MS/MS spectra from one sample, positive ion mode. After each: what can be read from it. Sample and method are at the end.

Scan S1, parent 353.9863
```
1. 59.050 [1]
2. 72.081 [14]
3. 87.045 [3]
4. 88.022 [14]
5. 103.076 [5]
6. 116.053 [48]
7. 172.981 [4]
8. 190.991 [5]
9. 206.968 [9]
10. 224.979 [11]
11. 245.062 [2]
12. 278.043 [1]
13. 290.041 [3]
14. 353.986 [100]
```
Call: By mass alone: 103.076 C5H11O2+, 87.045 C4H7O2+. Retention time: 33.4 min.

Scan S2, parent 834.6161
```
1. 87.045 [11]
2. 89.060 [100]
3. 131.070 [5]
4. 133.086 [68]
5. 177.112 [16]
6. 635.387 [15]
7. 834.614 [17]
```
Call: By mass alone: 133.086 C6H13O3+, 89.060 C4H9O2+, 87.045 C4H7O2+. Retention time: 33.5 min.

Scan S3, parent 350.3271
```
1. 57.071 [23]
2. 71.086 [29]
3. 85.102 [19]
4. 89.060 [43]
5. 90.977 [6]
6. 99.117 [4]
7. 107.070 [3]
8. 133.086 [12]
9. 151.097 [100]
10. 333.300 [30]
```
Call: Tentatively 2-[2-(2-tridecoxyethoxy)ethoxy]ethanol, CCCCCCCCCCCCCOCCOCCOCCO or a related isomer (C19H40O4, [M+NH4]+). Retention time: 33.6 min.
Peak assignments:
  57.071: C4H9+
  71.086: C5H11+
  85.102: C6H13+
  151.097: C6H15O4+
  333.300: C19H41O4+ loss of NH3
Candidates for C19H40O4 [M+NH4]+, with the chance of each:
  2-[2-(2-tridecoxyethoxy)ethoxy]ethanol, CCCCCCCCCCCCCOCCOCCOCCO: 0.38
  2-[2-[2-(11-methyldodecoxy)ethoxy]ethoxy]ethanol, CC(C)CCCCCCCCCCOCCOCCOCCO: 0.07
  other: 0.55

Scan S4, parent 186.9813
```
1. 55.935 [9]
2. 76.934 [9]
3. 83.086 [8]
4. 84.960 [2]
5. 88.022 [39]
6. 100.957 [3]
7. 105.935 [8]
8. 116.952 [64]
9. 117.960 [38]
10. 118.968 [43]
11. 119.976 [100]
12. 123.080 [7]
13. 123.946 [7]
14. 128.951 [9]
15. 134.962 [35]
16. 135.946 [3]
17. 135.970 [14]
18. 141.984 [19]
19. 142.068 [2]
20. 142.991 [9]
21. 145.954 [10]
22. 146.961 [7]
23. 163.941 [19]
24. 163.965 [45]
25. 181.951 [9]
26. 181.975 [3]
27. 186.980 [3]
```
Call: Likely inorganic or metal-containing ion. Retention time: 33.6 min.

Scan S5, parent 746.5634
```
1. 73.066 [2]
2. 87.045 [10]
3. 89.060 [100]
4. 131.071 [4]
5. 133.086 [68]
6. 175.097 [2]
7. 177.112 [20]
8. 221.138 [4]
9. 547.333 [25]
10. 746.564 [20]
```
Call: Tentative composition C37H80NO13+. Retention time: 33.8 min.
Peak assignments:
  87.045: C4H7O2+
  89.060: C4H9O2+
  133.086: C6H13O3+
  177.112: C8H17O4+
  547.333: C24H51O13+
  746.564: C37H80NO13+ precursor
Candidates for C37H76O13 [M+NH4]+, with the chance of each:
  CCCCCCCCCCCCCOCCOCCOCCOCCOCCOCCOCCOCCOCCOCCOCCOCCO: 0.16
  CCCCCCCCCCCC(C)OCCOCCOCCOCCOCCOCCOCCOCCOCCOCCOCCOCCO (in silico): 0.06
  other: 0.78

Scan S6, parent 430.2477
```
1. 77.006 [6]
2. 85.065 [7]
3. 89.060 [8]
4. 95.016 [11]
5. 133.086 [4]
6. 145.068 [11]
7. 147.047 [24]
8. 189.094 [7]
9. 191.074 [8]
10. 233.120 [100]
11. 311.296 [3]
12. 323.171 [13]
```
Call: By mass alone: 89.060 C4H9O2+, 85.065 C5H9O+. Ranked ion formulas (unconfirmed): C18H40NO8S+ (94% of fragment height). Retention time: 34.1 min.

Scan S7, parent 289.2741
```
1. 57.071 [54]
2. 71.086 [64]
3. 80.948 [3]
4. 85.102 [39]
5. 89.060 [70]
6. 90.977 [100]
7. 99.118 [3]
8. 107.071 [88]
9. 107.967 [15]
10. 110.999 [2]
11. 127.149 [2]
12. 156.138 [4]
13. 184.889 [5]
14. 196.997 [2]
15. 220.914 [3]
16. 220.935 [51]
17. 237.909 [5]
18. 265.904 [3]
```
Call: Likely formula C17H36O3 ([M+H]+, ion C17H37O3+). Likely class: Organooxygen compounds. Retention time: 34.4 min.
Peak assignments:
  57.071: C4H9+
  71.086: C5H11+
  85.102: C6H13+
  107.071: C4H11O3+
Candidates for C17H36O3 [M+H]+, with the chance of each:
  2-(2-tridecoxyethoxy)ethanol, CCCCCCCCCCCCCOCCOCCO: 0.30
  2-[2-(11-methyldodecoxy)ethoxy]ethanol, CC(C)CCCCCCCCCCOCCOCCO: 0.04
  other: 0.66

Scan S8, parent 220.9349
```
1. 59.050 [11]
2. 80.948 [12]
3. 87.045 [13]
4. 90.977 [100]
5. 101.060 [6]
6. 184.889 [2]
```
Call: Not annotated. Retention time: 34.5 min.

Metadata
Organism or sample type: Piper nigrum
Acquired on: Q Exactive
Material: leaf
Dataset: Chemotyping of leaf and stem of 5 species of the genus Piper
